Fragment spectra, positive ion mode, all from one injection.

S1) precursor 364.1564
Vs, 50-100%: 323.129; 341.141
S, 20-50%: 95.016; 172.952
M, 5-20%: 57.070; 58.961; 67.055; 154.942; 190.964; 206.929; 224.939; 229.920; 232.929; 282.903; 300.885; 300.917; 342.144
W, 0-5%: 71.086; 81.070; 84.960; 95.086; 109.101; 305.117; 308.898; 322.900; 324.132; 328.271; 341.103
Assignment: Fragments with one fitting formula: 67.055 C5H7+, 57.070 C4H9+. No confident formula. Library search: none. Eluted at 341 s.

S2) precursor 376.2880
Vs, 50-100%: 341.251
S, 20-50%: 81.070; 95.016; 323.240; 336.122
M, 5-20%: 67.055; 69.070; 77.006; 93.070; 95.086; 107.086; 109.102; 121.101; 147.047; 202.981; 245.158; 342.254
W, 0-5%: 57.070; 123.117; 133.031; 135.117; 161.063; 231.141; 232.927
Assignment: Mass differences fit H2O + NH3 to 341.251. Fragments with one fitting formula: 121.101 C9H13+, 109.102 C8H13+, 107.086 C8H11+, 95.086 C7H11+, 93.070 C7H9+, 81.070 C6H9+, 69.070 C5H9+, 67.055 C5H7+. Ranked ion formulas (unconfirmed): C20H42NO3S+ (85% of fragment height). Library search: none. Eluted at 343 s.

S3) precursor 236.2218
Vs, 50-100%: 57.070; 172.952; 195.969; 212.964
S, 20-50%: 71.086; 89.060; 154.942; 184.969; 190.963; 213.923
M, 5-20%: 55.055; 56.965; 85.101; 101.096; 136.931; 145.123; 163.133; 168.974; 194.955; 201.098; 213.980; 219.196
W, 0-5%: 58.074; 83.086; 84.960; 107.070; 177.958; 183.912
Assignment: Ion formula probably C12H30NO3+. Some main peaks are unassigned, so the spectrum may be mixed. Eluted at 344 s.

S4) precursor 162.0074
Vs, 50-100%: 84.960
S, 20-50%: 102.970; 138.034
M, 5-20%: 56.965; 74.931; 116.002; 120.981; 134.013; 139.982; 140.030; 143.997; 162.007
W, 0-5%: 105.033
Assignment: Likely metal adduct ion. Estimated probability 0.64. Eluted at 344 s.

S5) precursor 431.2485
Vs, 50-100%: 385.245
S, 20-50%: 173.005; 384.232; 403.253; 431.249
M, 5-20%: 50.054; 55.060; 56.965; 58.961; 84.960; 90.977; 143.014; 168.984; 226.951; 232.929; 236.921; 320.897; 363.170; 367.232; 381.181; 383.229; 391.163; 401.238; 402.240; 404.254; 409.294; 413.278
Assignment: Mass differences fit CO to 403.253, CH2O to 401.238, CH2O2 to 385.245, CH2O2 + H2O to 367.232. No confident formula. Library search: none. Eluted at 346 s.

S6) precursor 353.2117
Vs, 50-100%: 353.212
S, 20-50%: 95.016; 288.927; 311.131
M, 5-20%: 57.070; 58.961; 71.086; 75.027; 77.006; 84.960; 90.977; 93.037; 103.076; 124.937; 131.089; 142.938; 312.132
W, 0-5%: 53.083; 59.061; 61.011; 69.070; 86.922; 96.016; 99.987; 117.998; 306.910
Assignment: Fragments with one fitting formula: 71.086 C5H11+, 69.070 C5H9+, 59.061 C2H7N2+, 57.070 C4H9+. No confident formula. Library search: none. Eluted at 347 s.

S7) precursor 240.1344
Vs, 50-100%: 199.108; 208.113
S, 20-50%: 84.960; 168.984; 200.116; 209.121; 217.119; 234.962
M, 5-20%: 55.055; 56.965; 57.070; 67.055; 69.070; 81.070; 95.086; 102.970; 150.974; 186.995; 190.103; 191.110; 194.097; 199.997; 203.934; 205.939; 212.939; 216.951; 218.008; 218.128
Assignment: Fragments with one fitting formula: 95.086 C7H11+, 81.070 C6H9+, 69.070 C5H9+, 67.055 C5H7+, 57.070 C4H9+, 55.055 C4H7+. No confident formula. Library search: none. Eluted at 351 s.

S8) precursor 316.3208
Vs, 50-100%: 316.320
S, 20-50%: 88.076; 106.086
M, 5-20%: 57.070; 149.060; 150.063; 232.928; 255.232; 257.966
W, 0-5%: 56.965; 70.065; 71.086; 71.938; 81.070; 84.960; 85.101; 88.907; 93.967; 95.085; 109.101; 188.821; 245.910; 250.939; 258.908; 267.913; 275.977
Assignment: Ion C19H42NO2+, likely [M+H]+ of C19H41NO2; structure open. Estimated probability 0.84. Eluted at 352 s.
Structure candidates, most likely first: 2-[2-hydroxyethyl(pentadecyl)amino]ethanol, CCCCCCCCCCCCCCCN(CCO)CCO as [M+H]+ 31% | FA 19:0, CCCCCCCCCCCCCCCCCCC(=O)O as [M+NH4]+ 16% | Methyl stearate, CCCCCCCCCCCCCCCCCC(=O)OC as [M+NH4]+ 8% | not listed 45%
Peaks: m/z 57.070 C4H9+ | m/z 70.065 C4H8N+ | m/z 71.086 C5H11+ | m/z 81.070 C6H9+ | m/z 85.101 C6H13+ | m/z 88.076 C4H10NO+ | m/z 95.085 C7H11+ | m/z 106.086 C4H12NO2+ | m/z 109.101 C8H13+ | m/z 316.320 precursor

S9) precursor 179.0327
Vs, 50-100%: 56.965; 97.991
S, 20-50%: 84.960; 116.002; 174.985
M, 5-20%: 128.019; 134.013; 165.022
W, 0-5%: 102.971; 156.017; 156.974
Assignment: Reads as calcium adduct ion (CaC3H11N2O4+). Estimated probability 0.54. Eluted at 353 s.

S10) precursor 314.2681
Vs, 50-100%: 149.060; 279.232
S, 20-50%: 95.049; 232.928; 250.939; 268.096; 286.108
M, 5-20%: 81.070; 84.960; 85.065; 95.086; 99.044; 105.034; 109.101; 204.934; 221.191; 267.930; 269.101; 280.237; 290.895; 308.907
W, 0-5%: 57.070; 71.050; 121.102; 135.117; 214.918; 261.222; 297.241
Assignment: Ion formula C18H36NO3+; adduct and structure open. Eluted at 354 s.

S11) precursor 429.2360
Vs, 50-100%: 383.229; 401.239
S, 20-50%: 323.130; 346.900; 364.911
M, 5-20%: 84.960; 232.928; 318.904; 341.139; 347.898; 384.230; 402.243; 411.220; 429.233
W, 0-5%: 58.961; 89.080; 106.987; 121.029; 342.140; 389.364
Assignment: Mass differences fit CO to 401.239, CH2O2 to 383.229. No confident formula. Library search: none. Eluted at 354 s.

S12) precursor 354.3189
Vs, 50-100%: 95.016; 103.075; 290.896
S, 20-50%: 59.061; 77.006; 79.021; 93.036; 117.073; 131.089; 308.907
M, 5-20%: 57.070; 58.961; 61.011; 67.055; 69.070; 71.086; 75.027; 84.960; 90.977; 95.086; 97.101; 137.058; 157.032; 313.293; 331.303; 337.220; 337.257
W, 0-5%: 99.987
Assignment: Fragments with one fitting formula: 97.101 C7H13+, 95.086 C7H11+, 71.086 C5H11+, 69.070 C5H9+, 67.055 C5H7+, 59.061 C2H7N2+, 57.070 C4H9+. No confident formula. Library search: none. Eluted at 355 s.

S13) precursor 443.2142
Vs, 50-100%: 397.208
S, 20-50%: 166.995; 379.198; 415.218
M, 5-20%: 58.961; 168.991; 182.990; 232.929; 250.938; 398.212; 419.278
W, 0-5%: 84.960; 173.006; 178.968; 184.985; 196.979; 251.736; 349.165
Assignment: Mass differences fit CO to 415.218, CH2O2 to 397.208, CH2O2 + H2O to 379.198. No confident formula. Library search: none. Eluted at 358 s.

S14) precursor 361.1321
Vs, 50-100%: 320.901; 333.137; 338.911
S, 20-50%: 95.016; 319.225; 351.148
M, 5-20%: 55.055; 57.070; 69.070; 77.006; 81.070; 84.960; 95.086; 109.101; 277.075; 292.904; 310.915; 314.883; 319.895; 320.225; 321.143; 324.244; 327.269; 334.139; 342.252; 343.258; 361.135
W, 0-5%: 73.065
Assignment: Mass differences fit CO to 333.137. Fragments with one fitting formula: 109.101 C8H13+, 95.086 C7H11+, 81.070 C6H9+, 69.070 C5H9+, 57.070 C4H9+, 55.055 C4H7+. No confident formula. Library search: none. Eluted at 360 s.

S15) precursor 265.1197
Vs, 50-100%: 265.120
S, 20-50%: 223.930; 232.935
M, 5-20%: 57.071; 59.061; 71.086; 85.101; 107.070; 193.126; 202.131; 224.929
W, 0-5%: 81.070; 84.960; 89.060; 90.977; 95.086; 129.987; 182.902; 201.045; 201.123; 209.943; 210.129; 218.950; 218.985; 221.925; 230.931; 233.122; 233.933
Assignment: Fragments with one fitting formula: 107.070 C4H11O3+, 95.086 C7H11+, 89.060 C4H9O2+, 85.101 C6H13+, 81.070 C6H9+, 71.086 C5H11+, 59.061 C2H7N2+, 57.071 C4H9+. No confident formula. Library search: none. Eluted at 364 s.

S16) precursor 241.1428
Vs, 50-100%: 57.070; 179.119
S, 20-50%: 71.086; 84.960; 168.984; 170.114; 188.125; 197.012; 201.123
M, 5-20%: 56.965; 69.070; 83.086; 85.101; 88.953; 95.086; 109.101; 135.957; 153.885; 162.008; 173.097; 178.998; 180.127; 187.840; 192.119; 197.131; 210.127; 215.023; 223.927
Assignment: Ion formula probably C13H21O4+. This spectrum alone may not be enough to confirm it. Some main peaks are unassigned, so the spectrum may be mixed. Eluted at 366 s.

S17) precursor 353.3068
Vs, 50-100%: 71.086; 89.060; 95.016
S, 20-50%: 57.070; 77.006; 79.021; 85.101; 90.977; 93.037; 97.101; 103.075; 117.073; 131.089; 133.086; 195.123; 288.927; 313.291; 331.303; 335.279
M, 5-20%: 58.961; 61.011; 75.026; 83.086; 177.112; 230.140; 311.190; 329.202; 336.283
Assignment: Fragments with one fitting formula: 97.101 C7H13+, 89.060 C4H9O2+, 85.101 C6H13+, 83.086 C6H11+, 71.086 C5H11+, 57.070 C4H9+. Commonly read as 89.060 (polyethylene glycol unit), though other structures fit. No confident formula. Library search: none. Eluted at 367 s.

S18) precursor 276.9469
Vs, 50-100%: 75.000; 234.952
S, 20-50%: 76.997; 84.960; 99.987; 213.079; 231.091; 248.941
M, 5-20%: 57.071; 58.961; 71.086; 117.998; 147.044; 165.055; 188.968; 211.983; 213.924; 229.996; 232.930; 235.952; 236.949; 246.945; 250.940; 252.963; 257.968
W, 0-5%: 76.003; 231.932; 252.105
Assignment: Fragments with one fitting formula: 71.086 C5H11+, 57.071 C4H9+. No confident formula. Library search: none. Eluted at 367 s.

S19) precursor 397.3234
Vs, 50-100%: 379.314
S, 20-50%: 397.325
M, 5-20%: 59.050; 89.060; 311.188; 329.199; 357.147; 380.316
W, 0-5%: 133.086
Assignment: Mass differences fit H2O to 379.314. Ranked ion formulas (unconfirmed): C26H41N2O+ (57% of fragment height). The first would be C26H40N2O as [M+H]+. Under C26H41N2O+: main product ions: 379.314 C26H39N2+, 59.050 C3H7O+. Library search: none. Eluted at 367 s.

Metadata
Mass spectrometer: Q Exactive
Study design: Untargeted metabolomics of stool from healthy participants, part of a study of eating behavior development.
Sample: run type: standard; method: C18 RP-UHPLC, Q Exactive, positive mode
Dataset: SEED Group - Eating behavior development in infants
